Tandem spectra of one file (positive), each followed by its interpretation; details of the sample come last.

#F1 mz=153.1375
    83.0576 : 1
    94.0647 : 1 C6H8N+ loss of C3H9N
    95.0636 : 1
    96.0792 : 11 C6H10N+ loss of C3H7N
    97.0738 : 1
    98.0833 : 3
    99.0859 : 1
    108.0782 : 1
    109.0752 : 3 C6H9N2+ loss of C3H8
    110.0687 : 1
    111.0658 : 1
    111.0912 : 4 C6H11N2+ loss of C3H6
    112.0915 : 1
    113.1065 : 1 C6H13N2+ loss of C3H4
    122.0683 : 1
    122.0879 : 1
    123.0777 : 2
    124.0867 : 2
    125.1065 : 8 C7H13N2+ loss of C2H4
    126.1115 : 1
    134.0952 : 1
    135.0873 : 1
    136.0813 : 1
    136.1001 : 1
    137.0935 : 4
    138.1140 : 1
    151.1196 : 1
    153.1371 : 100 C9H17N2+ precursor
What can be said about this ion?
The ion is C9H17N2+. A better scan would help confirm this. Elutes at 13.2 min.

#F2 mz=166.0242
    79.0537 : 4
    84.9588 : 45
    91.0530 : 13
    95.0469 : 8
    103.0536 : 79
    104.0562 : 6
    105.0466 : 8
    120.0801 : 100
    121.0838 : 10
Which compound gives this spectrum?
Not annotated. Elutes at 0.5 min.

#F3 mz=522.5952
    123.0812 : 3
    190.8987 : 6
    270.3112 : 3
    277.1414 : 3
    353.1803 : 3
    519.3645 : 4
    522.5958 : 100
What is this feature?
Best ion formula, uncertain: C36H76N+. Elutes at 10.7 min.

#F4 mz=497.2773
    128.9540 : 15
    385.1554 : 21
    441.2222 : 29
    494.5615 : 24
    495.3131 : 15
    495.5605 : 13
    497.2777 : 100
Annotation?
The ion is C28H43NaO4P+. This ion alone may not settle the call. Elutes at 8.5 min.

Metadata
Species: Homo sapiens
Mass spectrometer: maXis
Study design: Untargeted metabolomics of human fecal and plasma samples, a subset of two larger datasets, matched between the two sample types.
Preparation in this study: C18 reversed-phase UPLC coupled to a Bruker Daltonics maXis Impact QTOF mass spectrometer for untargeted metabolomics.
Method: C18 RP-UPLC, Bruker maXis Impact
Data set: ONR Fecal match - ONR Plasma match
Tags: human feces, human plasma
